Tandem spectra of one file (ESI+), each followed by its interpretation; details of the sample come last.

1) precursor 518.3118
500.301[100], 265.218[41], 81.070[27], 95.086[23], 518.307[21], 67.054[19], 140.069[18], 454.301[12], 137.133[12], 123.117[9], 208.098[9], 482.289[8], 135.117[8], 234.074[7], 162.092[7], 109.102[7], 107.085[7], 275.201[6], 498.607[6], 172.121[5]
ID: Best ion formula, uncertain: C29H44NO7+. It comes off at 694 s. Collision energy 32.
Annotated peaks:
- 67.054 C5H7+
- 81.070 C6H9+
- 95.086 C7H11+
- 107.085 C8H11+
- 109.102 C8H13+
- 123.117 C9H15+
- 135.117 C10H15+
- 137.133 C10H17+
- 162.092 C10H12NO+
- 275.201 C18H27O2+
- 482.289 C29H40NO5+ (2 H2O lost)
- 500.301 C29H42NO6+ (H2O lost)
- 518.307 precursor

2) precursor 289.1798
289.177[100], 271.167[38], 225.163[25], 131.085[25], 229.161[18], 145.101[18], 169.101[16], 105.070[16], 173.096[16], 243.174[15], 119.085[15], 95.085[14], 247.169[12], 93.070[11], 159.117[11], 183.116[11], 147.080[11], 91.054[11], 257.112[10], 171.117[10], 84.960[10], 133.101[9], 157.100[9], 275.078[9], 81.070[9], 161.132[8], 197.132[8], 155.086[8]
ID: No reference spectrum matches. Formula: undetermined. Mass differences fit C2H2O to 247.169, CH2O2 to 243.174. Small ions: 171.117 C13H15+, 161.132 C12H17+, 159.117 C12H15+, 155.086 C12H11+, 133.101 C10H13+, 131.085 C10H11+, 119.085 C9H11+, 105.070 C8H9+, 95.085 C7H11+, 93.070 C7H9+, 91.054 C7H7+, 81.070 C6H9+. Often a marker: 91.054 (benzyl or tropylium); isomers are possible. It comes off at 694 s. Collision energy 32.

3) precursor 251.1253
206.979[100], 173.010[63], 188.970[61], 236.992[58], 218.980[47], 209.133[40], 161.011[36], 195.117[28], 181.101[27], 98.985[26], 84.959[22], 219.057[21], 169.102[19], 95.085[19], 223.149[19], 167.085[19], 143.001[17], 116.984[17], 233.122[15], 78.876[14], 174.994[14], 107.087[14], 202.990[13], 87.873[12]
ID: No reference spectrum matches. Formula: undetermined. Small ions: 95.085 C7H11+. It comes off at 694 s. Collision energy 32.

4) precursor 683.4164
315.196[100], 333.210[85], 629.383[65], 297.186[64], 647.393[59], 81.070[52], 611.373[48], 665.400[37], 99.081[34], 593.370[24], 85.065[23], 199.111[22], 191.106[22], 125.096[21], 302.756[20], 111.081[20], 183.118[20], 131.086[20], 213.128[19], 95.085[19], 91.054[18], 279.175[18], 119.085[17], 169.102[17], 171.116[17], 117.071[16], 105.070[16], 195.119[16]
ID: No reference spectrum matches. Formula: undetermined. Small ions: 171.116 C13H15+, 169.102 C13H13+, 131.086 C10H11+, 125.096 C8H13O+, 111.081 C7H11O+, 105.070 C8H9+, 99.081 C6H11O+, 95.085 C7H11+, 91.054 C7H7+, 85.065 C5H9O+, 81.070 C6H9+. Often a marker: 91.054 (benzyl or tropylium); isomers are possible. It comes off at 694 s. Collision energy 32.

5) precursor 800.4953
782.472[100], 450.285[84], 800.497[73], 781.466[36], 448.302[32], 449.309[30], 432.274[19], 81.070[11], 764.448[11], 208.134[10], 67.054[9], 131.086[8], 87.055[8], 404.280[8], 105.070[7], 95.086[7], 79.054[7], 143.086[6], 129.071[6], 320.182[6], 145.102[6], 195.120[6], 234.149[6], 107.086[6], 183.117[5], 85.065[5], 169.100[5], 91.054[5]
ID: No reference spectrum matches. Formula: undetermined. Small ions: 143.086 C11H11+, 131.086 C10H11+, 105.070 C8H9+, 95.086 C7H11+, 87.055 C3H7N2O+, 85.065 C5H9O+, 81.070 C6H9+, 79.054 C6H7+, 67.054 C5H7+. It comes off at 694 s. Collision energy 32.

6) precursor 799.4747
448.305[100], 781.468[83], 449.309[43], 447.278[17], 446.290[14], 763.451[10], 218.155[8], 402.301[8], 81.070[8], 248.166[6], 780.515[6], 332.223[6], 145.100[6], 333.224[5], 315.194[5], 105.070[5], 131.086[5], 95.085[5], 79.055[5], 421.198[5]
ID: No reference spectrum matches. Formula: undetermined. Small ions: 131.086 C10H11+, 105.070 C8H9+, 95.085 C7H11+, 81.070 C6H9+, 79.055 C6H7+. It comes off at 695 s. Collision energy 32.

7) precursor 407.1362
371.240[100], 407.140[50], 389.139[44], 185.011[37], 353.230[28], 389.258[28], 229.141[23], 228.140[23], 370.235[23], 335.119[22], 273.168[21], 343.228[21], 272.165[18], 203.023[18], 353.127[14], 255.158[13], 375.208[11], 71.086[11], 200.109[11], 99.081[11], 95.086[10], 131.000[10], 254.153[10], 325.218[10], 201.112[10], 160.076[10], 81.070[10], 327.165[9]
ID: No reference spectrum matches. Formula: undetermined. Small ions: 99.081 C6H11O+, 95.086 C7H11+, 81.070 C6H9+, 71.086 C5H11+. The spectrum may be mixed. It comes off at 696 s. Collision energy 32.

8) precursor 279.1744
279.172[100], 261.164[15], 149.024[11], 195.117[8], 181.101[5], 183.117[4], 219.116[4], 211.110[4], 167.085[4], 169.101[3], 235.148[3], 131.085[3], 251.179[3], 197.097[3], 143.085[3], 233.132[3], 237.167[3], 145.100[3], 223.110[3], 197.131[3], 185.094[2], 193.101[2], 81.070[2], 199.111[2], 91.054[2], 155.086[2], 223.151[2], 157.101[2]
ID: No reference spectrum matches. Formula: undetermined. Mass differences fit H2O to 261.164, CO to 251.179, C2H6O to 233.132. Small ions: 169.101 C13H13+, 143.085 C11H11+, 91.054 C7H7+, 81.070 C6H9+. It comes off at 696 s. Collision energy 32.

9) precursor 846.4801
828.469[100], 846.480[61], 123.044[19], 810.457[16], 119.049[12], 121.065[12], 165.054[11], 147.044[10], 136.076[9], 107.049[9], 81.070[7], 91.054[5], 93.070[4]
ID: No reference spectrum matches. Formula: undetermined. Mass differences fit H2O to 828.469. Small ions: 136.076 C8H10NO+, 123.044 C7H7O2+, 121.065 C8H9O+, 107.049 C7H7O+, 81.070 C6H9+. It comes off at 696 s. Collision energy 32.

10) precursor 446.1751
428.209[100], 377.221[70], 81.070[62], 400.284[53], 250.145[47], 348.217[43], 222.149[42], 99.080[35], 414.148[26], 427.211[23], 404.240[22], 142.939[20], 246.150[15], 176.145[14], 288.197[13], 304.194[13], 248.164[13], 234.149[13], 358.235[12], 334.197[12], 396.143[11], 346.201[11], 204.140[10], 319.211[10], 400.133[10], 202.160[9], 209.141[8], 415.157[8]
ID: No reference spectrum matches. Formula: undetermined. Small ions: 99.080 C6H11O+, 81.070 C6H9+. The spectrum may be mixed. It comes off at 697 s. Collision energy 32.

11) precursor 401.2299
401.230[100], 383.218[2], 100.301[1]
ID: Best ion formula, uncertain: C22H34NaO5+. This scan alone may not settle the call. It comes off at 697 s. Collision energy 32.

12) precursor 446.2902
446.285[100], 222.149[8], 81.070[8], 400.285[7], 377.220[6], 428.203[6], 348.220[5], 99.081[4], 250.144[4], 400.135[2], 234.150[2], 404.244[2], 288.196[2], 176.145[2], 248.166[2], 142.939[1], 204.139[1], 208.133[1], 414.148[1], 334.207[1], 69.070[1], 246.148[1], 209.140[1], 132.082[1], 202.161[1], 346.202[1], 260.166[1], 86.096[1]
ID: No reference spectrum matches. Candidate ion formulas, none certain: C26H40NO5+ 0.86. Top candidate: [M+H]+ of C26H39NO5. If C26H40NO5+: fragments: 404.244 C23H34NO5+, 400.285 C25H38NO3+, 346.202 C20H28NO4+, 288.196 C18H26NO2+, 260.166 C16H22NO2+, 250.144 C14H20NO3+, 248.166 C15H22NO2+, 246.148 C15H20NO2+, 234.150 C14H20NO2+, 222.149 C13H20NO2+, 208.133 C12H18NO2+, 204.139 C13H18NO+, 132.082 C9H10N+, 99.081 C6H11O+, 86.096 C5H12N+, 81.070 C6H9+, 69.070 C5H9+. Mass differences fit CH2O2 to 400.285. The spectrum may be mixed. It comes off at 698 s. Collision energy 32.

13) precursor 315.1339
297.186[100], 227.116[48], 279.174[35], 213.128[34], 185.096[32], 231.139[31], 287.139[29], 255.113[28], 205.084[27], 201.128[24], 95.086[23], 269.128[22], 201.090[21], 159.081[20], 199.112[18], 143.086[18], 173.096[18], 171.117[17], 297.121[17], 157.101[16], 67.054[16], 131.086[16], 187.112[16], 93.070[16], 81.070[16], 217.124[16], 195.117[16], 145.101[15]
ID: Best ion formula, uncertain: C17H19N2O4+. This scan alone may not settle the call. The spectrum may be mixed. It comes off at 698 s. Collision energy 32.
Annotated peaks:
- 67.054 C5H7+
- 81.070 C6H9+
- 93.070 C7H9+
- 95.086 C7H11+
- 131.086 C10H11+
- 143.086 C11H11+
- 145.101 C11H13+
- 157.101 C12H13+
- 159.081 C11H11O+
- 171.117 C13H15+
- 173.096 C12H13O+
- 185.096 C13H13O+
- 187.112 C13H15O+
- 195.117 C15H15+
- 199.112 C14H15O+
- 201.128 C14H17O+
- 213.128 C15H17O+
- 231.139 C15H19O2+ (C2N2O2 lost)
- 255.113 C15H15N2O2+ (C2H4O2 lost)
- 269.128 C16H17N2O2+ (CH2O2 lost)
- 287.139 C16H19N2O3+ (CO lost)

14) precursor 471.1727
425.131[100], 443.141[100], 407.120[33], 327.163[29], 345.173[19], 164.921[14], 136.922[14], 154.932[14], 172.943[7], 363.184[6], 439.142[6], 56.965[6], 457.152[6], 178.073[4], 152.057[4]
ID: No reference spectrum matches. Formula: undetermined. Mass differences fit C2H4 to 443.141, C2H6O to 425.131. It comes off at 698 s. Collision energy 32.

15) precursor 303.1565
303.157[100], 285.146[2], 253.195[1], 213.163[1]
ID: Best ion formula, uncertain: C16H24NaO4+. This scan alone may not settle the call. It comes off at 698 s. Collision energy 32.
Annotated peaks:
- 285.146 C16H22NaO3+ (H2O lost)
- 303.157 precursor

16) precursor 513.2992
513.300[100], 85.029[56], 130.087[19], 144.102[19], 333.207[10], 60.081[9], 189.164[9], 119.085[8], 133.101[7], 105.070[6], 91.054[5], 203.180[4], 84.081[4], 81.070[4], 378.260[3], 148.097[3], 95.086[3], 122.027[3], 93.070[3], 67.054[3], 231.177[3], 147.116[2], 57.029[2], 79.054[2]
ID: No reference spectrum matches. Candidate ion formulas, none certain: C26H45N2O6S+ 0.61. If C26H45N2O6S+: main product ions: 333.207 C20H29O4+, 231.177 C13H27OS+, 203.180 C15H23+, 189.164 C14H21+, 148.097 C6H14NO3+, 147.116 C11H15+, 144.102 C7H14NO2+, 133.101 C10H13+, 130.087 C6H12NO2+, 122.027 C3H8NO2S+, 119.085 C9H11+, 105.070 C8H9+, 95.086 C7H11+, 93.070 C7H9+, 91.054 C7H7+, 85.029 C4H5O2+, 84.081 C5H10N+, 81.070 C6H9+, 79.054 C6H7+, 67.054 C5H7+, 60.081 C3H10N+. It comes off at 698 s. Collision energy 32.

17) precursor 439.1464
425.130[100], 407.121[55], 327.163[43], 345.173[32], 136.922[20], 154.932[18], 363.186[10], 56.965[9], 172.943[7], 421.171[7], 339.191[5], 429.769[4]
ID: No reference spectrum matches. Formula: undetermined. Mass differences fit CH4O to 407.121. It comes off at 698 s. Collision energy 32.

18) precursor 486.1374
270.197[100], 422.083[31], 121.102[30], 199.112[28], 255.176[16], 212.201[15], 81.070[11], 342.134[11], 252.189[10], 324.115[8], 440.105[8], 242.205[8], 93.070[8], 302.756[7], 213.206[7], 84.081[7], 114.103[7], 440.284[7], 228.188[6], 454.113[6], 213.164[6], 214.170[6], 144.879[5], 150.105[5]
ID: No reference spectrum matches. Formula: undetermined. Small ions: 121.102 C9H13+, 93.070 C7H9+, 84.081 C5H10N+, 81.070 C6H9+. It comes off at 699 s. Collision energy 32.

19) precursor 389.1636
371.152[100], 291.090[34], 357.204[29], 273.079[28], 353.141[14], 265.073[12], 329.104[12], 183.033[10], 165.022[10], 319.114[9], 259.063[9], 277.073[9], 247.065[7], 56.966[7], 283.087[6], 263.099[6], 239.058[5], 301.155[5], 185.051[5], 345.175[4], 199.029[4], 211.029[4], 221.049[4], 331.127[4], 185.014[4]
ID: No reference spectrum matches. Candidate ion formulas, none certain: C20H26N2O4P+ 0.08. Mass differences fit H2O to 371.152. It comes off at 699 s. Collision energy 32.

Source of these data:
Source: Homo sapiens
Instrument: Thermo Q Exactive HF-X Orbitrap
Preparation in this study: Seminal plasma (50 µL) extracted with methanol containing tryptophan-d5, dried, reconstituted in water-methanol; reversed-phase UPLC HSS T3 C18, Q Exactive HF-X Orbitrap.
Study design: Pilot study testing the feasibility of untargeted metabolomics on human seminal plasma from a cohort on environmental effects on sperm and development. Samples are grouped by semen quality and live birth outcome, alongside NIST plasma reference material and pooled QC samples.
Clinical group: low semen quality
Material: seminal plasma
Birth outcome: Not-live birth
This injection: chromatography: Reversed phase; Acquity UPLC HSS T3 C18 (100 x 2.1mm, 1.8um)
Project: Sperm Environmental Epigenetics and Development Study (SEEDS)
